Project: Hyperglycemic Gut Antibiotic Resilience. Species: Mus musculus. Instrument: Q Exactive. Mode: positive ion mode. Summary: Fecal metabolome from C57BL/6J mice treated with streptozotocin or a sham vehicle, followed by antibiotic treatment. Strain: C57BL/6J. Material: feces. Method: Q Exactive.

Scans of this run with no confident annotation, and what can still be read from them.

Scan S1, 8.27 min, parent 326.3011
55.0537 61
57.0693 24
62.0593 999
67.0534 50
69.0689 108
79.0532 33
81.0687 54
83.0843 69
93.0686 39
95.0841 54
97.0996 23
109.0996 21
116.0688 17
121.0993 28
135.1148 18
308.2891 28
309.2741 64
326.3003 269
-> Fragments with one fitting formula: 67.0534 C5H7+, 62.0593 C2H8NO+, 55.0537 C4H7+.

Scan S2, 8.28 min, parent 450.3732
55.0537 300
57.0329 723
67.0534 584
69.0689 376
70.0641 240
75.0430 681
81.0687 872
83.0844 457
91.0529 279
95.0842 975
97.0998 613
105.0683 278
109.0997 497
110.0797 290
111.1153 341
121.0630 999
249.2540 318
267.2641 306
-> Fragments with one fitting formula: 57.0329 C3H5O+, 55.0537 C4H7+.

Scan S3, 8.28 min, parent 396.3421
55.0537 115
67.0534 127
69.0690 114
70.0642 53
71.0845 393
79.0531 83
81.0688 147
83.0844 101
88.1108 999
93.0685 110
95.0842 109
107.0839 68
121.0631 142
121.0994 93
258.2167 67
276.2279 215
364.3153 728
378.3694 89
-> Neutral losses: CH4O to 364.3153. Fragments with one fitting formula: 55.0537 C4H7+.

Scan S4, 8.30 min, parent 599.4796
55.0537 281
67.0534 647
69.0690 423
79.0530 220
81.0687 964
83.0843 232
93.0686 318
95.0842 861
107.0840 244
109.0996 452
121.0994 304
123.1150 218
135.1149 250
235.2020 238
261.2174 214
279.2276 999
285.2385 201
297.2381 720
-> Fragments with one fitting formula: 55.0537 C4H7+.

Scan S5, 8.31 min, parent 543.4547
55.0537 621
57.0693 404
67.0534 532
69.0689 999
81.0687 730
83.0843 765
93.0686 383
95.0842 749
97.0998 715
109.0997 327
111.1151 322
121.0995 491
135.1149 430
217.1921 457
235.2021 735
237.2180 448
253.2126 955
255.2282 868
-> Fragments with one fitting formula: 57.0693 C4H9+, 55.0537 C4H7+.

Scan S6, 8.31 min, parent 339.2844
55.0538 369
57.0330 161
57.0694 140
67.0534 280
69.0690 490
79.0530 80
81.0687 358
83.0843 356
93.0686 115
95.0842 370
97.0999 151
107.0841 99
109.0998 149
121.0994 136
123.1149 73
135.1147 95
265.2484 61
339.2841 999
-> Fragments with one fitting formula: 67.0534 C5H7+, 57.0694 C4H9+, 57.0330 C3H5O+, 55.0538 C4H7+.

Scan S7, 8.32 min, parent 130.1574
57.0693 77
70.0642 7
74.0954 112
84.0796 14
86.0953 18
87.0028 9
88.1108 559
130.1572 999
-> Neutral losses: C3H6 to 88.1108, C4H8 to 74.0954. Fragments with one fitting formula: 57.0693 C4H9+.

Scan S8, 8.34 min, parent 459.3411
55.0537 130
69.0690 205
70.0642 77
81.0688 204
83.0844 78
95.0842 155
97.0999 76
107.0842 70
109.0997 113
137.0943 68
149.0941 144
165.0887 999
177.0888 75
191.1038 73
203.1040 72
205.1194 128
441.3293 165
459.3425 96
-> Neutral losses: H2O to 441.3293. Fragments with one fitting formula: 55.0537 C4H7+.

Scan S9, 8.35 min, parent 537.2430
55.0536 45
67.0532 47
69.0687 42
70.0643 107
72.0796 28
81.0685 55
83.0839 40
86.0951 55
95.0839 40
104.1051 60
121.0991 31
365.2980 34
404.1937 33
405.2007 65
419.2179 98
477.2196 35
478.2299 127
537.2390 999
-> Neutral losses: C2H4O2 to 477.2196, C5H8O4 to 405.2007. Fragments with one fitting formula: 55.0536 C4H7+.

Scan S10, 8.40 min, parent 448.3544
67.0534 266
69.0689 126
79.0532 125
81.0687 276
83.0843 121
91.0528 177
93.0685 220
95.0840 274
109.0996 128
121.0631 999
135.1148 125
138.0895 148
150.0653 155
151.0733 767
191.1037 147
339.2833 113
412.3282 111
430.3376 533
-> Unknown.

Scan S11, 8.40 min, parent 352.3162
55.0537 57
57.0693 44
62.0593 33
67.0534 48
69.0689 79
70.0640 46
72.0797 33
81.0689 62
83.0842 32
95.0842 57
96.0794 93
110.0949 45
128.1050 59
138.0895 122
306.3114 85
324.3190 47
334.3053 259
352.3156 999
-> Neutral losses: H2O to 334.3053, CH2O2 to 306.3114. Fragments with one fitting formula: 67.0534 C5H7+, 62.0593 C2H8NO+, 57.0693 C4H9+, 55.0537 C4H7+.

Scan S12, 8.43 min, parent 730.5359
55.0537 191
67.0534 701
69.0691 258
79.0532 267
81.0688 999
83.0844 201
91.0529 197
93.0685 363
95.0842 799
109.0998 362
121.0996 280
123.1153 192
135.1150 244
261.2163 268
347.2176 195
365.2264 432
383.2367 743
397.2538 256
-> Fragments with one fitting formula: 69.0691 C5H9+, 55.0537 C4H7+.

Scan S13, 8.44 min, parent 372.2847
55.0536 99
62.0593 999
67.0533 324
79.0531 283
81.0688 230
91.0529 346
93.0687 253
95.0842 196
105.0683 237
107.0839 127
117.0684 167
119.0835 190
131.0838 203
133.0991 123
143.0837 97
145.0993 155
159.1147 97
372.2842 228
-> Fragments with one fitting formula: 62.0593 C2H8NO+, 55.0536 C4H7+.

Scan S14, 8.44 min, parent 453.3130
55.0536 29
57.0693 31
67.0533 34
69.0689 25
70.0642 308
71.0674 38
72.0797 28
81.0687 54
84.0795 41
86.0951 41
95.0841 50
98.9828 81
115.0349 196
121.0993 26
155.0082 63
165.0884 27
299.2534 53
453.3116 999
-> Fragments with one fitting formula: 57.0693 C4H9+, 55.0536 C4H7+.

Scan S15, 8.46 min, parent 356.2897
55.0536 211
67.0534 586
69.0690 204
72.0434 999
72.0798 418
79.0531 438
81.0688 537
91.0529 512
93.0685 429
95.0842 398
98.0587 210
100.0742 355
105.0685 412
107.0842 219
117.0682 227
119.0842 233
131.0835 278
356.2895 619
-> Fragments with one fitting formula: 55.0536 C4H7+.
